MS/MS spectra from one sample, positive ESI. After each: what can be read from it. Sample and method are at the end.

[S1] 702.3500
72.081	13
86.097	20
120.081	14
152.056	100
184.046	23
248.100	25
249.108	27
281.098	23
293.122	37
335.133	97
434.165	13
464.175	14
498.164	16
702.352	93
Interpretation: Ion C33H53N5NaO8S+, likely [M+Na]+ of C33H53N5O8S; structure open. (p = 0.73). Observed at 355 s.
Fragment ions: 72.081 C4H10N+; 86.097 C5H12N+; 120.081 C8H10N+; 152.056 C4H10NO5+; 184.046 C4H10NO7+; 248.100 C10H15N3NaO3+; 249.108 C9H17N2O6+; 702.352 C33H53N5NaO8S+ (precursor)

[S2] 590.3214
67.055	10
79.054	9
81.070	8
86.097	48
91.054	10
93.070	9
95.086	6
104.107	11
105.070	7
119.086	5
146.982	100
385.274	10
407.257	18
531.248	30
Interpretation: Tentatively the lipid LPC 22:6 (C30H50NO7P, [M+Na]+). (p = 0.60). Observed at 358 s.
Fragment ions: 67.055 C5H7+; 79.054 C6H7+; 81.070 C6H9+; 86.097 C5H12N+; 91.054 C7H7+; 93.070 C7H9+; 95.086 C7H11+; 104.107 C5H14NO+; 105.070 C8H9+; 119.086 C9H11+; 146.982 C2H5NaO4P+; 385.274 C25H37O3+; 531.248 C27H41NaO7P+ (C3H9N lost)

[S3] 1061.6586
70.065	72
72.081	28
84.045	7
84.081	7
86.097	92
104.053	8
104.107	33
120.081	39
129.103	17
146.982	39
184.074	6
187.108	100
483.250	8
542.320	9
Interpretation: Probably LPC 18:2, C26H50NO7P, as [2M+Na]+. This ion alone may not settle the call. (p = 0.78). Observed at 357 s.
Fragment ions: 70.065 C4H8N+; 72.081 C4H10N+; 84.045 C4H6NO+; 84.081 C5H10N+; 86.097 C5H12N+; 104.107 C5H14NO+; 120.081 C8H10N+; 146.982 C2H5NaO4P+; 187.108 C8H15N2O3+

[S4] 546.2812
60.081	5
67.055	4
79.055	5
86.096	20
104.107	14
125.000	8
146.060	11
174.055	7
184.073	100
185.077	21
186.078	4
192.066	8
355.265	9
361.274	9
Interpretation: Tentatively the lipid LPS 20:4 (C26H44NO9P, [M+H]+). (p = 0.66). Observed at 355 s.
Fragment ions: 60.081 C3H10N+; 67.055 C5H7+; 79.055 C6H7+; 86.096 C5H12N+; 104.107 C5H14NO+; 125.000 C2H6O4P+; 146.060 C9H8NO+; 174.055 C10H8NO2+; 184.073 C5H15NO4P+; 192.066 C10H10NO3+; 355.265 C24H35O2+; 361.274 C23H37O3+

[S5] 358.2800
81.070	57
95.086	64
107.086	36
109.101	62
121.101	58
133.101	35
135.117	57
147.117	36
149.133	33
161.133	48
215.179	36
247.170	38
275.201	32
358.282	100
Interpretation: Fragments with one fitting formula: 149.133 C11H17+, 147.117 C11H15+, 135.117 C10H15+, 133.101 C10H13+, 121.101 C9H13+, 109.101 C8H13+, 107.086 C8H11+, 95.086 C7H11+, 81.070 C6H9+. Observed at 352 s.

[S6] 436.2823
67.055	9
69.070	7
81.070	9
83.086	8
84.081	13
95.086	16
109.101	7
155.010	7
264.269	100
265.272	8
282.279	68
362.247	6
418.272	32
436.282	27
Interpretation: Tentatively the lipid LPE O-16:2 (C21H42NO6P, [M+H]+). (p = 0.69). Observed at 356 s.
Fragment ions: 67.055 C5H7+; 69.070 C5H9+; 81.070 C6H9+; 83.086 C6H11+; 84.081 C5H10N+; 95.086 C7H11+; 109.101 C8H13+; 155.010 C3H8O5P+; 264.269 C18H34N+; 282.279 C18H36NO+; 418.272 C21H41NO5P+ (H2O lost); 436.282 C21H43NO6P+ (precursor)

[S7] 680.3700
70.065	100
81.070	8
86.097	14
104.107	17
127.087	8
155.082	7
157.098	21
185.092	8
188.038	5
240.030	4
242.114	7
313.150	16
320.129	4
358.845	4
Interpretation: Ion formula probably C33H54N5O8S+. This ion alone may not settle the call. (p = 0.74). Observed at 355 s.
Fragment ions: 70.065 C4H8N+; 81.070 C6H9+; 86.097 C5H12N+; 104.107 C5H14NO+; 127.087 C6H11N2O+; 155.082 C7H11N2O2+; 157.098 C7H13N2O2+; 185.092 C8H13N2O3+; 188.038 C7H10NO3S+; 242.114 C10H16N3O4+; 313.150 C13H21N4O5+

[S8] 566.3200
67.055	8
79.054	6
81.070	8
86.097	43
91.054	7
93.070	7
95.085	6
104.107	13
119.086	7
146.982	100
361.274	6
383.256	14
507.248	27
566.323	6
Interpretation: Ion C28H50NNaO7P+, likely [M+Na]+ of C28H50NO7P; structure open. Class: Glycerophospholipids. (p = 0.98). Observed at 356 s.
Fragment ions: 67.055 C5H7+; 79.054 C6H7+; 81.070 C6H9+; 86.097 C5H12N+; 91.054 C7H7+; 93.070 C7H9+; 95.085 C7H11+; 104.107 C5H14NO+; 119.086 C9H11+; 146.982 C2H5NaO4P+; 361.274 C23H37O3+; 507.248 C25H41NaO7P+ (C3H9N lost); 566.323 C28H50NNaO7P+ (precursor)

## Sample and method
Species: Mus musculus
Acquired on: Q Exactive
Extract: methanol-water (1:1)
Method: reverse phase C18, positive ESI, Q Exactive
Material: caecum
Data set: ABX 3D Mouse Plates 1-16
Repository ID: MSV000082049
